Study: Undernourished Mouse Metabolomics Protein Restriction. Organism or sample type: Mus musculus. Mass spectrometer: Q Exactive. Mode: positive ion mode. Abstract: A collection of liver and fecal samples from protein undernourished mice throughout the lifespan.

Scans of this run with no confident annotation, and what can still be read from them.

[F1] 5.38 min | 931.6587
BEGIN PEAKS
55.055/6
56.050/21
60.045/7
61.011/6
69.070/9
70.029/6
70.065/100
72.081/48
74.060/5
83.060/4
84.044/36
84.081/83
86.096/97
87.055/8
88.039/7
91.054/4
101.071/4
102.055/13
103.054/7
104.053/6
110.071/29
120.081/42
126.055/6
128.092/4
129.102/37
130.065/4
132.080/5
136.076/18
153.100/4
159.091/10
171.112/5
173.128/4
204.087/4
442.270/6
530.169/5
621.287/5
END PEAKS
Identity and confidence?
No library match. No confident formula. Fragments with one fitting formula: 159.091 C10H11N2+, 136.076 C8H10NO+, 132.080 C9H10N+, 129.102 C6H13N2O+, 120.081 C8H10N+, 110.071 C5H8N3+, 103.054 C8H7+, 102.055 C4H8NO2+, 88.039 C3H6NO2+, 87.055 C3H7N2O+, 86.096 C5H12N+, 84.081 C5H10N+, 84.044 C4H6NO+, 72.081 C4H10N+, 70.065 C4H8N+, 70.029 C3H4NO+, 69.070 C5H9+, 60.045 C2H6NO+, 56.050 C3H6N+, 55.055 C4H7+.

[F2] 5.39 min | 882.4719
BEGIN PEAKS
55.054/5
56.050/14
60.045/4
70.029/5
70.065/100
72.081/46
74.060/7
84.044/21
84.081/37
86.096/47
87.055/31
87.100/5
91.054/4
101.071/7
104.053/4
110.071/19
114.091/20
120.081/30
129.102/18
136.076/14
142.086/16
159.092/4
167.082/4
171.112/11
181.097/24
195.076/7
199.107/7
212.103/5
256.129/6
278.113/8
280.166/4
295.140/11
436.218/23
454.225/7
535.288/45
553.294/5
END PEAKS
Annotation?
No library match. No confident formula. Fragments with one fitting formula: 171.112 C8H15N2O2+, 142.086 C7H12NO2+, 136.076 C8H10NO+, 129.102 C6H13N2O+, 120.081 C8H10N+, 114.091 C6H12NO+, 110.071 C5H8N3+, 101.071 C4H9N2O+, 87.055 C3H7N2O+, 86.096 C5H12N+, 84.081 C5H10N+, 84.044 C4H6NO+, 74.060 C3H8NO+, 72.081 C4H10N+, 70.065 C4H8N+, 56.050 C3H6N+, 55.054 C4H7+.

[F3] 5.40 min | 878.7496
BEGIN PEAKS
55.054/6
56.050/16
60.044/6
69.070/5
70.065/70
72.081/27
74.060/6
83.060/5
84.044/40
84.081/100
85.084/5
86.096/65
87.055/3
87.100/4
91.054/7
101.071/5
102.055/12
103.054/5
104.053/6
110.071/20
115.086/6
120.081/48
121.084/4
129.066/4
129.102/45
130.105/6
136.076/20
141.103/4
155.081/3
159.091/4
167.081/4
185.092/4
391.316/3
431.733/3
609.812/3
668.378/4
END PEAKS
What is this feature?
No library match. No confident formula. Fragments with one fitting formula: 136.076 C8H10NO+, 129.102 C6H13N2O+, 120.081 C8H10N+, 115.086 C5H11N2O+, 110.071 C5H8N3+, 103.054 C8H7+, 102.055 C4H8NO2+, 91.054 C7H7+, 86.096 C5H12N+, 84.081 C5H10N+, 84.044 C4H6NO+, 83.060 C4H7N2+, 74.060 C3H8NO+, 72.081 C4H10N+, 70.065 C4H8N+, 69.070 C5H9+, 60.044 C2H6NO+, 56.050 C3H6N+, 55.054 C4H7+.

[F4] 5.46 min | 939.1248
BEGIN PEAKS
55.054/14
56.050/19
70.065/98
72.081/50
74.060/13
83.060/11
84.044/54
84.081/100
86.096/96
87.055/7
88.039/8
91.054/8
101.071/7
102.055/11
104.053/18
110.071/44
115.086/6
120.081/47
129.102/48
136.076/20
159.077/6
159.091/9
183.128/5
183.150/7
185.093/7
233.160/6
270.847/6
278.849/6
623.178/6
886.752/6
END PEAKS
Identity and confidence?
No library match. No confident formula. Fragments with one fitting formula: 159.091 C10H11N2+, 159.077 C6H11N2O3+, 136.076 C8H10NO+, 120.081 C8H10N+, 115.086 C5H11N2O+, 110.071 C5H8N3+, 102.055 C4H8NO2+, 101.071 C4H9N2O+, 91.054 C7H7+, 88.039 C3H6NO2+, 87.055 C3H7N2O+, 86.096 C5H12N+, 84.081 C5H10N+, 84.044 C4H6NO+, 83.060 C4H7N2+, 74.060 C3H8NO+, 72.081 C4H10N+, 70.065 C4H8N+, 56.050 C3H6N+, 55.054 C4H7+.

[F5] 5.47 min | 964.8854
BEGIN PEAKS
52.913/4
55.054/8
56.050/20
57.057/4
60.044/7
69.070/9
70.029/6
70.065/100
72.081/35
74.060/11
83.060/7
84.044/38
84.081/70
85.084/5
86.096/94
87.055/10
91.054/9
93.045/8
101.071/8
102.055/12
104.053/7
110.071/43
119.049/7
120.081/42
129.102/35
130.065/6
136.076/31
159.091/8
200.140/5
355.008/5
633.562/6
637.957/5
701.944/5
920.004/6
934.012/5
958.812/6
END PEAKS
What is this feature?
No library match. No confident formula. Fragments with one fitting formula: 159.091 C10H11N2+, 136.076 C8H10NO+, 130.065 C9H8N+, 129.102 C6H13N2O+, 120.081 C8H10N+, 110.071 C5H8N3+, 102.055 C4H8NO2+, 101.071 C4H9N2O+, 93.045 C5H5N2+, 91.054 C7H7+, 87.055 C3H7N2O+, 86.096 C5H12N+, 84.081 C5H10N+, 84.044 C4H6NO+, 83.060 C4H7N2+, 74.060 C3H8NO+, 72.081 C4H10N+, 70.065 C4H8N+, 70.029 C3H4NO+, 69.070 C5H9+, 60.044 C2H6NO+, 56.050 C3H6N+, 55.054 C4H7+.

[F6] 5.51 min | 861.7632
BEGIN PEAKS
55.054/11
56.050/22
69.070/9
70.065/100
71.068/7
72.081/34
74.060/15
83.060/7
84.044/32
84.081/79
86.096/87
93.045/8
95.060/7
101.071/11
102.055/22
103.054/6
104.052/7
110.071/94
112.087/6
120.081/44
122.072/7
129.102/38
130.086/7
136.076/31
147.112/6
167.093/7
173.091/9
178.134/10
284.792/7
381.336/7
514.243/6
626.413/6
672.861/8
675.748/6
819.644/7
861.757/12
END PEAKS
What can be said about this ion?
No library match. No confident formula. Fragments with one fitting formula: 173.091 C7H13N2O3+, 147.112 C6H15N2O2+, 136.076 C8H10NO+, 130.086 C6H12NO2+, 120.081 C8H10N+, 112.087 C5H10N3+, 110.071 C5H8N3+, 103.054 C8H7+, 102.055 C4H8NO2+, 101.071 C4H9N2O+, 95.060 C5H7N2+, 93.045 C5H5N2+, 86.096 C5H12N+, 84.081 C5H10N+, 84.044 C4H6NO+, 83.060 C4H7N2+, 74.060 C3H8NO+, 72.081 C4H10N+, 70.065 C4H8N+, 69.070 C5H9+, 56.050 C3H6N+, 55.054 C4H7+.

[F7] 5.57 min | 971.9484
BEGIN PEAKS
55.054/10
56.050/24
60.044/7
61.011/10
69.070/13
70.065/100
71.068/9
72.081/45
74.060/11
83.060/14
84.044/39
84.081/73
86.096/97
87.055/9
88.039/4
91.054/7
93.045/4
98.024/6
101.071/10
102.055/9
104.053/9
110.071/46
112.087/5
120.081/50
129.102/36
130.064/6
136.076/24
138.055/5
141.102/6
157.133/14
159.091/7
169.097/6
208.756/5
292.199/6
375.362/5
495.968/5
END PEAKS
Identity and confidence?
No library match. No confident formula. Fragments with one fitting formula: 159.091 C10H11N2+, 157.133 C8H17N2O+, 141.102 C7H13N2O+, 138.055 C7H8NO2+, 136.076 C8H10NO+, 130.064 C9H8N+, 129.102 C6H13N2O+, 120.081 C8H10N+, 110.071 C5H8N3+, 102.055 C4H8NO2+, 101.071 C4H9N2O+, 98.024 C4H4NO2+, 91.054 C7H7+, 87.055 C3H7N2O+, 86.096 C5H12N+, 84.081 C5H10N+, 84.044 C4H6NO+, 83.060 C4H7N2+, 74.060 C3H8NO+, 72.081 C4H10N+, 70.065 C4H8N+, 69.070 C5H9+, 60.044 C2H6NO+, 56.050 C3H6N+, 55.054 C4H7+.

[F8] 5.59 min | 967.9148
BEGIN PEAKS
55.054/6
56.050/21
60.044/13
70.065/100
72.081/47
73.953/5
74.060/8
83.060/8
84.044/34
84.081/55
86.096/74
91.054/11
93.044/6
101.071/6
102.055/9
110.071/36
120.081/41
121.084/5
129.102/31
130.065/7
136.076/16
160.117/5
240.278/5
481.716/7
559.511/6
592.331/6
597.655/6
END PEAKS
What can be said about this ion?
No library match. No confident formula. Fragments with one fitting formula: 136.076 C8H10NO+, 130.065 C9H8N+, 129.102 C6H13N2O+, 120.081 C8H10N+, 110.071 C5H8N3+, 102.055 C4H8NO2+, 101.071 C4H9N2O+, 93.044 C5H5N2+, 91.054 C7H7+, 86.096 C5H12N+, 84.081 C5H10N+, 84.044 C4H6NO+, 83.060 C4H7N2+, 74.060 C3H8NO+, 72.081 C4H10N+, 70.065 C4H8N+, 60.044 C2H6NO+, 56.050 C3H6N+, 55.054 C4H7+.

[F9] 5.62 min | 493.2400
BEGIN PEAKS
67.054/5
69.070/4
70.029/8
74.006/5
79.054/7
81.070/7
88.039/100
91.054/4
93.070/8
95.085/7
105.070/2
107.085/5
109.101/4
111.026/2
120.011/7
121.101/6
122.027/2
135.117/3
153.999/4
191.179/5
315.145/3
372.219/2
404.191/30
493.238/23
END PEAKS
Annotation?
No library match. Tentative formulas, best first: C22H41N2O6S2+ (score 0.11, explains 100%). Fragments with one fitting formula: 121.101 C9H13+, 95.085 C7H11+, 93.070 C7H9+, 88.039 C3H6NO2+, 81.070 C6H9+, 79.054 C6H7+, 70.029 C3H4NO+, 67.054 C5H7+.

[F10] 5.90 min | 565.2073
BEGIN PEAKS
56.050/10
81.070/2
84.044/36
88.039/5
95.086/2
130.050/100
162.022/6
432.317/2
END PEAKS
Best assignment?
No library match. No confident formula. Fragments with one fitting formula: 130.050 C5H8NO3+, 88.039 C3H6NO2+, 84.044 C4H6NO+, 56.050 C3H6N+.

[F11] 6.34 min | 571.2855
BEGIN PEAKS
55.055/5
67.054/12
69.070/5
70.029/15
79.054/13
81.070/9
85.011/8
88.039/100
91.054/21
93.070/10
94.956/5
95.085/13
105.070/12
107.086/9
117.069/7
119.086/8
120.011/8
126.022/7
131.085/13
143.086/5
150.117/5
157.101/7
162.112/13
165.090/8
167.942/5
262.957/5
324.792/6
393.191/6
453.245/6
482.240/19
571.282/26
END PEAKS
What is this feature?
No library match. No confident formula. Fragments with one fitting formula: 157.101 C12H13+, 143.086 C11H11+, 131.085 C10H11+, 119.086 C9H11+, 117.069 C9H9+, 107.086 C8H11+, 105.070 C8H9+, 95.085 C7H11+, 93.070 C7H9+, 91.054 C7H7+, 88.039 C3H6NO2+, 81.070 C6H9+, 79.054 C6H7+, 70.029 C3H4NO+, 69.070 C5H9+, 67.054 C5H7+, 55.055 C4H7+.

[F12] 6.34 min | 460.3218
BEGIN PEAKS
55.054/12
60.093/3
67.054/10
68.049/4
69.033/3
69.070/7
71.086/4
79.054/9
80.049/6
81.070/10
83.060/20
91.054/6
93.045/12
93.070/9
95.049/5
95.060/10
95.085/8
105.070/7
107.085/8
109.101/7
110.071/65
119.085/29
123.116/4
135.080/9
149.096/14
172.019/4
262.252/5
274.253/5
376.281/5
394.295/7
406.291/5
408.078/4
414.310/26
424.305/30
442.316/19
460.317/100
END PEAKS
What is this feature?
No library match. No confident formula. Fragments with one fitting formula: 149.096 C10H13O+, 135.080 C9H11O+, 123.116 C9H15+, 119.085 C9H11+, 110.071 C5H8N3+, 109.101 C8H13+, 107.085 C8H11+, 105.070 C8H9+, 95.085 C7H11+, 95.060 C5H7N2+, 95.049 C6H7O+, 93.070 C7H9+, 93.045 C5H5N2+, 91.054 C7H7+, 83.060 C4H7N2+, 81.070 C6H9+, 80.049 C5H6N+, 79.054 C6H7+, 71.086 C5H11+, 69.070 C5H9+, 68.049 C4H6N+, 67.054 C5H7+, 55.054 C4H7+.

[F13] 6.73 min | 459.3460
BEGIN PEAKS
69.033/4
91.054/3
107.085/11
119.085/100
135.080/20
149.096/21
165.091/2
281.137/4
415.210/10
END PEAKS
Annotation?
Ion formula probably C29H47O4+. This scan alone may not settle the call. Confidence 0.86.
Peaks: m/z 107.085 C8H11+; m/z 119.085 C9H11+; m/z 135.080 C9H11O+; m/z 149.096 C10H13O+

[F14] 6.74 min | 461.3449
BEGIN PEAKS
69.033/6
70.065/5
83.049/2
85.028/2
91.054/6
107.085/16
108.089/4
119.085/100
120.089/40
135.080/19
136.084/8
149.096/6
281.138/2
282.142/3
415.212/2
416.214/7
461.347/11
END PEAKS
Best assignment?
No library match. No confident formula. Fragments with one fitting formula: 149.096 C10H13O+, 135.080 C9H11O+, 119.085 C9H11+, 107.085 C8H11+, 91.054 C7H7+, 69.033 C4H5O+.

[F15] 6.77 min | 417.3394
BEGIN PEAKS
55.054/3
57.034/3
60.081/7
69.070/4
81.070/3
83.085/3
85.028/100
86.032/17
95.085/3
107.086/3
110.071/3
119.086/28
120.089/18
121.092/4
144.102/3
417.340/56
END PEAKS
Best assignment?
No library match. Tentative formulas, best first: C24H49O3S+ (score 0.14, explains 57%). Fragments with one fitting formula: 119.086 C9H11+, 85.028 C4H5O2+, 60.081 C3H10N+.

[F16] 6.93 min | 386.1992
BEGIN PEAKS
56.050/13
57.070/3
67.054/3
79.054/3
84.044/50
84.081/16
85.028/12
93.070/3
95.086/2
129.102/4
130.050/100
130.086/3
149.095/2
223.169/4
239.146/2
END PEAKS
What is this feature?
C19H32NO5S+; most likely C19H31NO5S as [M+H]+. No structure assigned. Likely class: Carboxylic acids and derivatives. This scan alone may not settle the call. Confidence 0.73.
Peaks: m/z 56.050 C3H6N+; m/z 84.044 C4H6NO+; m/z 84.081 C5H10N+; m/z 85.028 C4H5O2+; m/z 130.050 C5H8NO3+
